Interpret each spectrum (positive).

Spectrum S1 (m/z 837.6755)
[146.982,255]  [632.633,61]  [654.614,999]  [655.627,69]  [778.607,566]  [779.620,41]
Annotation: Mass differences fit C3H9N to 778.607. Assigned ions: 778.607 C44H86NNaO6P+, 632.633 C42H82NO2+, 146.982 C2H5NaO4P+. Likely the lipid SM 42:1;O2 (C47H95N2O6P, [M+Na]+). It comes off at 61.9 min.

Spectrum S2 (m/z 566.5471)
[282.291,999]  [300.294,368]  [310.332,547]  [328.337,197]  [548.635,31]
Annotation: Ion formula probably C36H72NO3+. It comes off at 61.9 min.

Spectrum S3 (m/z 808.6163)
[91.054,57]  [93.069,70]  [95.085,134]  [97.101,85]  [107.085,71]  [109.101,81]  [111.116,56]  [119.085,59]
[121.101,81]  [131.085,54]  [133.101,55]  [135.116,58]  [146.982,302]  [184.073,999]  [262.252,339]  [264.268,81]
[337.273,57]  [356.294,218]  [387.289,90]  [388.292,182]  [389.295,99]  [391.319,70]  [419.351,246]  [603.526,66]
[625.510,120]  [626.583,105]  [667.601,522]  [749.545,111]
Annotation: Mass differences fit C3H9N to 749.545, C2H8NO4P to 667.601. Main product ions: 667.601 C45H79O3+, 419.351 C27H47O3+, 262.252 C18H32N+, 184.073 C5H15NO4P+. Ion formula probably C47H87NO7P+. It comes off at 61.9 min.

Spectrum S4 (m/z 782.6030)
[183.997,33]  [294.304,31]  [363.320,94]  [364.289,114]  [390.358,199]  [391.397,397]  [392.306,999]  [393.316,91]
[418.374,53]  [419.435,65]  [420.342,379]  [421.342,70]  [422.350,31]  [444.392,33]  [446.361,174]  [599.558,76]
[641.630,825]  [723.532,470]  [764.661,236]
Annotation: Mass differences fit C3H9N to 723.532. Ion formula probably C45H85NO7P+. A better scan would help confirm this. It comes off at 62.0 min.

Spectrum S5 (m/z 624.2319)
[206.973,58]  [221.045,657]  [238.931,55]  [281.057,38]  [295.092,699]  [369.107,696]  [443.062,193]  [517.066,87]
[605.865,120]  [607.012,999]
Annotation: Reads as siloxane background ion. A better scan would help confirm this. It comes off at 62.0 min.

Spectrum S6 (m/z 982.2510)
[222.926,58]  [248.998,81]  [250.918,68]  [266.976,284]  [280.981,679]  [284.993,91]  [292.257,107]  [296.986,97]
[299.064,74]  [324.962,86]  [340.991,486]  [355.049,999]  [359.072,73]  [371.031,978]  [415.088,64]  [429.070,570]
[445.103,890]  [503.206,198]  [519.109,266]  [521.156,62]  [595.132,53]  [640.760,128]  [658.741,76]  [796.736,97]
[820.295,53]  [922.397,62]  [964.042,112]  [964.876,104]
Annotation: Reads as siloxane background ion. A better scan would help confirm this. It comes off at 62.1 min.

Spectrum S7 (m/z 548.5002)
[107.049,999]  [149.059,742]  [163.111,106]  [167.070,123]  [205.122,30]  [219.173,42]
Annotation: Main product ions: 167.070 C9H11O3+, 149.059 C9H9O2+, 107.049 C7H7O+. Likely Irganox 1076, CCCCCCCCCCCCCCCCCCOC(=O)CCc1cc(C(C)(C)C)c(O)c(C(C)(C)C)c1 or a close isomer (C35H62O3, [M+NH4]+). Likely class: Fatty Acyls. It comes off at 62.3 min.
Chance of each structure for C35H62O3 [M+NH4]+: 82% Irganox 1076, CCCCCCCCCCCCCCCCCCOC(=O)CCc1cc(C(C)(C)C)c(O)c(C(C)(C)C)c1 | 18% not listed

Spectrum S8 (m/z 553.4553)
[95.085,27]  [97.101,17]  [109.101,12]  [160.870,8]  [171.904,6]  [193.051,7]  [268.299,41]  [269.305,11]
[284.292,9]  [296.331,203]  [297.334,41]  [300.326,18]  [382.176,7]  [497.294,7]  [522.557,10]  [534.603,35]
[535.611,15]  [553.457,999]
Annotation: Ion formula probably C35H62NaO3+. This ion alone may not settle the call. It comes off at 62.4 min.

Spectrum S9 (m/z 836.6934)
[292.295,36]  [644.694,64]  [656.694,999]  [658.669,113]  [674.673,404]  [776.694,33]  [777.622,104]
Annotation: Mass differences fit C3H9N to 777.622. Ion formula C50H94NO8+; adduct and structure open. A better scan would help confirm this. It comes off at 62.8 min.

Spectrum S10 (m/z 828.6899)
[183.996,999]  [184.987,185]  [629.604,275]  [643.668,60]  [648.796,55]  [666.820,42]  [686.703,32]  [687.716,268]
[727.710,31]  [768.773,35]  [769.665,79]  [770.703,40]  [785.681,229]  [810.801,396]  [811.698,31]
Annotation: Ion formula probably C48H94NO9+. A better scan would help confirm this. Much of the strong signal is not assigned to this ion. It comes off at 62.8 min.

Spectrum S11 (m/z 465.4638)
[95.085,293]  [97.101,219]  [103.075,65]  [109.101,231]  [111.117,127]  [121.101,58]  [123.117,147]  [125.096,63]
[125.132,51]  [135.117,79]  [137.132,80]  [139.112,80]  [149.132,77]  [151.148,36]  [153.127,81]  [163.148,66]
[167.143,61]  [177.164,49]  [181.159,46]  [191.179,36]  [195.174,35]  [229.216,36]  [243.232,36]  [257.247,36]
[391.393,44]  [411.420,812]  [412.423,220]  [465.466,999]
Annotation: Ion formula probably C31H61O2+. This ion alone may not settle the call. It comes off at 62.8 min.

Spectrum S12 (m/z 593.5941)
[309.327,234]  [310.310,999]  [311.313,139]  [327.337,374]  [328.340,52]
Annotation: Peaks explained: 327.337 C20H43N2O+, 310.310 C20H40NO+, 309.327 C20H41N2+. Likely CCCCCCCCCCCCCCCCCC(=O)NCCNC(=O)CCCCCCCCCCCCCCCCC or a close isomer (C38H76N2O2, [M+H]+). Likely class: Fatty Acyls. It comes off at 62.8 min.
Chance of each structure for C38H76N2O2 [M+H]+: 75% CCCCCCCCCCCCCCCCCC(=O)NCCNC(=O)CCCCCCCCCCCCCCCCC | 25% not listed

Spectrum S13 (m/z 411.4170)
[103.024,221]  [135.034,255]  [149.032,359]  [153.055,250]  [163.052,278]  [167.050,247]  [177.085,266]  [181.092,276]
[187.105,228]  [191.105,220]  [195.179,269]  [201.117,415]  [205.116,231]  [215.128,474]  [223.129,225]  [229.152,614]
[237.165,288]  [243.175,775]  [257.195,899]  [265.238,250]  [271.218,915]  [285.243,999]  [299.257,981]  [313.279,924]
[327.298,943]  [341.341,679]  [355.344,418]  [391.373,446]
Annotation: Ion formula probably C27H55O2+. A better scan would help confirm this. Much of the strong signal is not assigned to this ion. It comes off at 62.8 min.

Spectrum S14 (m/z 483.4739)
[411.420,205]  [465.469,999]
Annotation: Ion formula probably C31H63O3+. This ion alone may not settle the call. It comes off at 62.9 min.

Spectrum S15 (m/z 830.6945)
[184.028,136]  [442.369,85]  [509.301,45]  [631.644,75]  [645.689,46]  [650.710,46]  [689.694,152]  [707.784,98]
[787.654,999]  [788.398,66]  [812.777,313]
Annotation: Fragments: 787.654 C46H92O7P+, 645.689 C45H89O+. Ion formula probably C48H97NO7P+. It comes off at 62.9 min.

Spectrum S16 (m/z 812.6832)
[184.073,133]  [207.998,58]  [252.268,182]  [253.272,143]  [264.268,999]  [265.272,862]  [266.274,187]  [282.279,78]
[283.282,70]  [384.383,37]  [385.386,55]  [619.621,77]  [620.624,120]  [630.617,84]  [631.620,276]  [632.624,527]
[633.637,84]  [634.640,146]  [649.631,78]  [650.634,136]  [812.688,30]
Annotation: Mass differences fit C6H10O5 to 650.634, C6H12O6 to 632.624. A weak lead: PC O-40:1, C48H96NO7P, [M+H-H2O]+. This ion alone may not settle the call. It comes off at 62.9 min.

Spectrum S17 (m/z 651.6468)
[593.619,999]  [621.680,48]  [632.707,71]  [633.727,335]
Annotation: Reads as inorganic or metal-containing ion. It comes off at 62.9 min.

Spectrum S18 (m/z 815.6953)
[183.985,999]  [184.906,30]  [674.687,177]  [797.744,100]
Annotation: Ion formula probably C47H96N2O6P+. Much of the strong signal is not assigned to this ion. It comes off at 62.9 min.

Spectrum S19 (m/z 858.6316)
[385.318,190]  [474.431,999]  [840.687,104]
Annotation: A weak lead: PE 46:6, C51H90NO8P, [M+H-H2O]+. It comes off at 63.0 min.

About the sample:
Sample origin: Homo sapiens
MS platform: LTQ Orbitrap Velos
Study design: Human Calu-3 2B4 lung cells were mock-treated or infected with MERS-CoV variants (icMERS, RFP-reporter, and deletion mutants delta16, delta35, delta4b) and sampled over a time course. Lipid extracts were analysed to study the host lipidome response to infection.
Treatment: mock infection
Material: Calu-3 2B4 cells
Time: 7 hours
Method: lipidomics, positive mode
Study: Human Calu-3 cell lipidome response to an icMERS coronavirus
